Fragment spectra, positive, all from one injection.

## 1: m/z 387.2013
363.7041|10 233.0807|12 207.1375|47 [C13H19O2+] 165.0911|100 [C10H13O2+] 72.0077|11 53.0215|11 50.0182|11
Annotation: Best ion formula, uncertain: C19H31O8+. Confidence 0.72.

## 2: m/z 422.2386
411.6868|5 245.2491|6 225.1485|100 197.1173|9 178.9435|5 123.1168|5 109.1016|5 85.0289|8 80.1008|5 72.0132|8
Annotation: Candidate ion formulas, none certain: C19H36NO9+ (score 0.72, explains 63%). If right, neutral C19H32O9, [M+NH4]+. Under C19H36NO9+: fragments: 225.1485 C13H21O3+, 197.1173 C11H17O3+, 123.1168 C9H15+, 109.1016 C8H13+, 85.0289 C4H5O2+.

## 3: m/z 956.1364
769.0894|2 599.0674|6 [C27H19O16+] 429.0441|1 303.0133|14 279.0504|3 277.0342|20 [C13H9O7+] 275.0176|2 261.0392|3 259.0239|4 233.0448|3 205.0496|2 153.0182|100 [C7H5O4+] 145.0493|1 143.0339|3 127.0391|6 [C6H7O3+] 125.0235|2 109.0287|2 79.0185|2
Annotation: [M+NH4]+ of C41H30O26; a weak lead is Tellimagrandin II, O=C(OC1OC2COC(=O)c3cc(O)c(O)c(O)c3-c3c(cc(O)c(O)c3O)C(=O)OC2C(OC(=O)c2cc(O)c(O)c(O)c2)C1OC(=O)c1cc(O)c(O)c(O)c1)c1cc(O)c(O)c(O)c1 or something close to it. Likely class: Tannins. Confidence 0.52.
Candidates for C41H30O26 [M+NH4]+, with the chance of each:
- Tellimagrandin II, O=C(OC1OC2COC(=O)c3cc(O)c(O)c(O)c3-c3c(cc(O)c(O)c3O)C(=O)OC2C(OC(=O)c2cc(O)c(O)c(O)c2)C1OC(=O)c1cc(O)c(O)c(O)c1)c1cc(O)c(O)c(O)c1 (33%)
- Nupharin A, O=C(OCC1OC(OC(=O)c2cc(O)c(O)c(O)c2)C(OC(=O)c2cc(O)c(O)c(O)c2)C2OC(=O)c3cc(O)c(O)c(O)c3-c3c(cc(O)c(O)c3O)C(=O)OC12)c1cc(O)c(O)c(O)c1 (17%)
- Punicafolin, O=C(OC1OC2COC(=O)c3cc(O)c(O)c(O)c3-c3c(cc(O)c(O)c3O)C(=O)OC(C2OC(=O)c2cc(O)c(O)c(O)c2)C1OC(=O)c1cc(O)c(O)c(O)c1)c1cc(O)c(O)c(O)c1 (5%)
- O=C1C(O)=CC2C(=O)OC3C(OC(=O)c4cc(O)c(O)c(O)c4)OC(COC(=O)c4cc(O)c(O)c(O)c4)C(OC(=O)c4cc(O)c(O)c(O)c4C2=C1O)C3OC(=O)c1cc(O)c(O)c(O)c1 (4%)
- other (41%)

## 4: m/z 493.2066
323.1283|13 297.1118|27 285.1097|10 217.0858|21 [C13H13O3+] 205.0863|11 [C12H13O3+] 193.0860|24 [C11H13O3+] 175.0764|13 [C11H11O2+] 163.0753|100 [C10H11O2+] 162.0682|14 [C10H10O2+•] 161.0600|13 [C10H9O2+] 149.0606|13 [C9H9O2+] 147.0441|27 [C9H7O2+] 145.0647|9 [C10H9O+] 137.0598|51 [C8H9O2+] 131.0492|85 [C9H7O+] 85.0289|23 [C4H5O2+] 71.0497|18 [C4H7O+] 69.0343|12 [C4H5O+]
Annotation: C25H33O10+; most likely C25H32O10 as [M+H]+. No structure assigned. Confidence 0.79.

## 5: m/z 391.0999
391.0996|100 [precursor] 279.1590|4 231.2919|4 215.0525|7 [C7H12NaO6+] 199.0367|4 [C10H8NaO3+] 167.0345|7 [C8H7O4+] 149.0235|60 [C8H5O3+] 109.9911|4 71.0862|10 [C5H11+] 57.0705|5 [C4H9+] 50.0225|3
Annotation: Likely 3-O-Feruloylquinic acid, COc1cc(C=CC(=O)OC2CC(O)(C(=O)O)CC(O)C2O)ccc1O or a close isomer (C17H20O9, [M+Na]+). Another ion of the same compound would help confirm this. Confidence 0.75.

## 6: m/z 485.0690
485.0678|76 [precursor] 309.0368|100 [C15H10NaO6+] 296.7055|11 261.0648|12 209.1974|12 207.9813|10
Annotation: Best ion formula, uncertain: C21H18NaO12+. Confidence 0.81.

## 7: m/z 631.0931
329.0502|52 [C13H13O10+] 311.0396|17 [C13H11O9+] 303.0499|92 [C15H11O7+] 275.0184|6 [C13H7O7+] 267.0498|24 [C12H11O7+] 265.0343|28 [C12H9O7+] 249.0397|7 [C12H9O6+] 237.0393|23 [C11H9O6+] 236.0318|6 219.0290|8 [C11H7O5+] 209.0445|19 [C10H9O5+] 208.0366|9 207.0289|11 [C10H7O5+] 195.0286|16 [C9H7O5+] 191.0339|29 [C10H7O4+] 179.0340|9 [C9H7O4+] 163.0388|6 [C9H7O3+] 153.0182|100 [C7H5O4+]
Annotation: [M+H]+ of C28H22O17; a weak lead is O=C(OC1C(Oc2c(-c3ccc(O)c(O)c3)oc3cc(O)cc(O)c3c2=O)OC(C(=O)O)C(O)C1O)c1cc(O)c(O)c(O)c1 or something close to it. Likely class: Flavonoids. Confidence 0.52.
Candidates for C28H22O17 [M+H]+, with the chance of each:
- O=C(OC1C(Oc2c(-c3ccc(O)c(O)c3)oc3cc(O)cc(O)c3c2=O)OC(C(=O)O)C(O)C1O)c1cc(O)c(O)c(O)c1 (35%)
- other (65%)

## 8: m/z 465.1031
447.0919|13 429.0800|14 337.0540|11 325.0555|23 [C14H13O9+] 319.0458|10 [C15H11O8+] 297.0611|7 [C13H13O8+] 279.0498|20 [C13H11O7+] 272.0671|22 271.0597|100 219.0289|9 [C11H7O5+] 179.0339|14 [C9H7O4+] 177.0186|9 [C9H5O4+] 163.0387|14 [C9H7O3+] 135.0438|9 [C8H7O2+] 127.0389|14 [C6H7O3+] 123.0442|89 [C7H7O2+] 73.8924|11
Annotation: The ion is C21H21O12+. Confidence 1.00.

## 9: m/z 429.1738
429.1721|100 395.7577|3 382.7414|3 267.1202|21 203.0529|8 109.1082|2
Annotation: Candidate ion formulas, none certain: C18H30NaO10+ (score 0.17, explains 60%).

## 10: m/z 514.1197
495.0732|5 479.0787|20 436.9209|5 397.8244|5 309.0599|9 231.8902|5 154.0212|10 153.0183|100 [C7H5O4+] 140.8313|5 134.0691|5 90.9003|5 66.9839|5
Annotation: Best ion formula, uncertain: C21H24NO14+. Confidence 0.86.

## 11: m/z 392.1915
213.1123|100 [C11H17O4+] 195.1017|23 [C11H15O3+] 167.0704|46 [C9H11O3+] 163.0755|23 [C10H11O2+] 150.0271|1 149.0237|2 135.0806|6 [C9H11O+] 127.0391|1 107.0495|10 [C7H7O+] 97.0290|1 85.0290|3
Annotation: [M+NH4]+ of C17H26O9; a weak lead is Dihydrosyringin, COc1cc(CCCO)cc(OC)c1OC1OC(CO)C(O)C(O)C1O or something close to it. Likely class: Organooxygen compounds. Confidence 0.61.
Candidates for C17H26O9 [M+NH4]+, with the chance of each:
- Dihydrosyringin, COc1cc(CCCO)cc(OC)c1OC1OC(CO)C(O)C(O)C1O (61%)
- other (39%)

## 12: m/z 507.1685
507.1687|80 [precursor] 462.1098|2 446.9101|2 439.2385|2 364.8766|2 317.0845|62 [C11H18NaO9+] 284.3116|2 213.0735|100 [C8H14NaO5+] 155.8898|2 68.9958|2 64.9253|2 56.0133|2
Annotation: Best ion formula, uncertain: C19H32NaO14+. Confidence 0.50.

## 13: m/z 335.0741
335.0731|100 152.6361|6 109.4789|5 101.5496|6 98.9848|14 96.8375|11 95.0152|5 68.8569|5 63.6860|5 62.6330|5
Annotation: The ion is C11H20KO9+. Another ion of the same compound would help confirm this.

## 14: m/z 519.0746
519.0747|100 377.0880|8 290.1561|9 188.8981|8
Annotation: Best ion formula, uncertain: C21H20NaO14+. Another ion of the same compound would help confirm this.

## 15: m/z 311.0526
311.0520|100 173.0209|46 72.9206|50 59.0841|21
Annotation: The ion is C15H12NaO6+. Another ion of the same compound would help confirm this.

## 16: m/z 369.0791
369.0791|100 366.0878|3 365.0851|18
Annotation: The ion is C14H18NaO10+. Another ion of the same compound would help confirm this.

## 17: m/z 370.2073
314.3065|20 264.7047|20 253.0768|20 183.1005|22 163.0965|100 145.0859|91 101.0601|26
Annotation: Candidate ion formulas, none certain: C15H32NO9+ (score 0.62, explains 58%). If right, neutral C15H28O9, [M+NH4]+. Under C15H32NO9+: assigned ions: 163.0965 C7H15O4+, 145.0859 C7H13O3+, 101.0601 C5H9O2+.

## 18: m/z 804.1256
617.0752|1 467.0823|6 [C20H19O13+] 449.0713|2 321.0245|4 303.0135|21 297.0604|8 [C13H13O8+] 279.0495|3 277.0345|100 [C13H9O7+] 261.0406|3 259.0239|11 [C13H7O6+] 237.0394|5 [C11H9O6+] 233.0449|1 231.0295|2 191.0344|2 171.0291|2 153.0184|93 [C7H5O4+] 127.0391|3 81.0342|1
Annotation: [M+NH4]+ of C34H26O22; a weak lead is O=C(OC1OC2COC(=O)c3cc(O)c(O)c(O)c3-c3c(cc(O)c(O)c3O)C(=O)OC(C2O)C1OC(=O)c1cc(O)c(O)c(O)c1)c1cc(O)c(O)c(O)c1 or something close to it. Likely class: Tannins. Confidence 0.52.

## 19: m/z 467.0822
467.0815|1 [precursor] 449.0721|5 [C20H17O12+ loss of H2O] 297.0598|2 237.0395|3 153.0183|100 [C7H5O4+] 143.0337|2 127.0391|2 125.0237|1
Annotation: [M+H-H2O]+ of C20H20O14; a weak lead is O=C(OCC1OC(OC(=O)c2cc(O)c(O)c(O)c2)C(O)C(O)C1O)c1cc(O)c(O)c(O)c1 or something close to it. Likely class: Benzene and substituted derivatives. Confidence 0.56.
Candidates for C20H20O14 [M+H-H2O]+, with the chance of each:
- Hamamelitannin, O=C(OCC1OC(O)C(O)(COC(=O)c2cc(O)c(O)c(O)c2)C1O)c1cc(O)c(O)c(O)c1 (10%)
- O=C(OCC1OC(O)C(OC(=O)c2cc(O)c(O)c(O)c2)C(O)C1O)c1cc(O)c(O)c(O)c1 (9%)
- O=C(OCC1OC(OC(=O)c2cc(O)c(O)c(O)c2)C(O)C(O)C1O)c1cc(O)c(O)c(O)c1 (8%)
- O=CC(O)C(O)C(OC(=O)c1cc(O)c(O)c(O)c1)C(O)COC(=O)c1cc(O)c(O)c(O)c1 (6%)
- O=C(OCC1OC(O)C(O)C(OC(=O)c2cc(O)c(O)c(O)c2)C1O)c1cc(O)c(O)c(O)c1 (4%)
- other (63%)

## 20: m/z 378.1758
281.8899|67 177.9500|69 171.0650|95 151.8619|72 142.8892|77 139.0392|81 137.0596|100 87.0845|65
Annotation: Best ion formula, uncertain: C16H28NO9+. Much of the strong signal is not assigned to this ion.

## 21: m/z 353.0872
353.0853|40 [precursor] 307.0828|16 [C15H15O7+ loss of CH2O2] 207.0303|17 [C10H7O5+] 179.0345|65 [C9H7O4+] 163.0398|12 [C9H7O3+] 161.0235|26 [C9H5O3+] 157.0499|16 [C7H9O4+] 139.0394|32 [C7H7O3+] 133.0288|58 [C8H5O2+] 129.0555|43 [C6H9O3+] 123.0445|24 [C7H7O2+] 111.0447|100 [C6H7O2+] 95.0499|15 [C6H7O+] 93.0343|11 [C6H5O+] 85.0292|18 [C4H5O2+] 83.0500|63 [C5H7O+] 73.8849|13 69.0343|16 [C4H5O+]
Annotation: C16H17O9+; most likely C16H16O9 as [M+H]+. No structure assigned. Confidence 0.84.
Candidates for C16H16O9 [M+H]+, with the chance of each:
- Chlorogenoquinone (Not validated), O=C(C=CC1=CC(=O)C(=O)C=C1)OC1CC(O)(C(=O)O)CC(O)C1O (29%)
- other (71%)

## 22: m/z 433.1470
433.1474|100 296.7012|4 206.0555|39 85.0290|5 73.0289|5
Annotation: The ion is C17H30KO10+. Another ion of the same compound would help confirm this.

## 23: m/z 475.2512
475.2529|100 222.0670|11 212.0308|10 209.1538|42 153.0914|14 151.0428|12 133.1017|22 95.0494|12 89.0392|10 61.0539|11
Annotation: By mass alone: 153.0914 C9H13O2+, 133.1017 C10H13+, 95.0494 C6H7O+, 89.0392 C7H5+.

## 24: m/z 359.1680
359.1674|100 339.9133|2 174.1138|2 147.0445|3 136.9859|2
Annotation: The ion is C15H28NaO8+. Another ion of the same compound would help confirm this.

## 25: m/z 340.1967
215.8532|2 161.1174|55 [C8H17O3+] 101.0966|82 [C6H13O+] 85.0290|7 [C4H5O2+] 83.0863|100 [C6H11+] 55.0552|29 [C4H7+]
Annotation: Best ion formula, uncertain: C14H30NO8+. Confidence 0.72.
